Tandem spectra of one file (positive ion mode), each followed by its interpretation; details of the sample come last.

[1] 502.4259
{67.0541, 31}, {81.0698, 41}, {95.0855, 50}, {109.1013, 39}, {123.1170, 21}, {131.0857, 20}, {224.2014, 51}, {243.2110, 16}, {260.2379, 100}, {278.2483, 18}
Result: Assigned ions: 260.2379 C18H30N+, 224.2014 C14H26NO+. Ion formula probably C32H56NO3+. Eluted at 1317 s.

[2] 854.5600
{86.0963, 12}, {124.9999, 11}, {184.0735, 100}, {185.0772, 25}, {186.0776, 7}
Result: Ion formula probably C50H79NO8P+. The selected precursor is its M+2 isotope peak. Eluted at 1319 s.

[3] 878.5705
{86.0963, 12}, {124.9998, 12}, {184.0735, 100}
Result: Fragment formulas: 184.0735 C5H15NO4P+, 124.9998 C2H6O4P+, 86.0963 C5H12N+. Likely the lipid PC 44:12 (C52H80NO8P, [M+H]+). Eluted at 1343 s.

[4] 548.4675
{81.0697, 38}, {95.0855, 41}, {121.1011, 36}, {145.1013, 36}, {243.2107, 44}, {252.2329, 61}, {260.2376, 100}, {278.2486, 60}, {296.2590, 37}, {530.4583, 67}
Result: Peaks explained: 530.4583 C34H60NO3+, 260.2376 C18H30N+. A weak lead: Cer 34:4;O3, C34H61NO4, [M+H]+. Eluted at 1353 s.

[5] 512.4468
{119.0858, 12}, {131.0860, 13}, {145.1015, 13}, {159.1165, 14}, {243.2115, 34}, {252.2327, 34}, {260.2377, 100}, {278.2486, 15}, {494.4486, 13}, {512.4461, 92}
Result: Peaks explained: 260.2377 C18H30N+, 252.2327 C16H30NO+. A weak lead: Cer 34:5;O2, C34H59NO3, [M+H-H2O]+. Eluted at 1356 s.

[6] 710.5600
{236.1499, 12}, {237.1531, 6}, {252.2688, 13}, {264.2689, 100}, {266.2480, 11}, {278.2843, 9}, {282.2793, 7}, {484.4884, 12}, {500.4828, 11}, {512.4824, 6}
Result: Peaks explained: 484.4884 C34H62N+, 264.2689 C18H34N+, 252.2688 C17H34N+, 236.1499 C10H22NO5+. Likely the lipid HexCer 35:3;O2 (C41H75NO8, [M+H]+). Eluted at 1365 s.

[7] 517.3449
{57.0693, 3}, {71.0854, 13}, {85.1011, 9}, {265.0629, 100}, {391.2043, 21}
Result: Main product ions: 391.2043 C22H32O4P+, 265.0629 C13H14O4P+, 85.1011 C6H13+, 71.0854 C5H11+. Ion formula probably C31H50O4P+. Class: Organic phosphoric acids and derivatives. Eluted at 1381 s.

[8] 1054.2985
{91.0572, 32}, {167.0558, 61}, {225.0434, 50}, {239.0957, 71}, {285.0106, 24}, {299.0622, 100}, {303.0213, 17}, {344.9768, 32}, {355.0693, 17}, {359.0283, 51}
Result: Likely siloxane background ion. Eluted at 1391 s.

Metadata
Source given for the study: environmental samples
Instrument: Q Exactive
Study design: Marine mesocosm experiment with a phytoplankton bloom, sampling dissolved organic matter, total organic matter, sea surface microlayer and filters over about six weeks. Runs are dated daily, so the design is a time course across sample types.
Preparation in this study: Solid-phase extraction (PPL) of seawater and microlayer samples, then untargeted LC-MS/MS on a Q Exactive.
Material: total organic matter
Extract: solid-phase extraction (PPL)
Setting: seaspray mesocosm
Project: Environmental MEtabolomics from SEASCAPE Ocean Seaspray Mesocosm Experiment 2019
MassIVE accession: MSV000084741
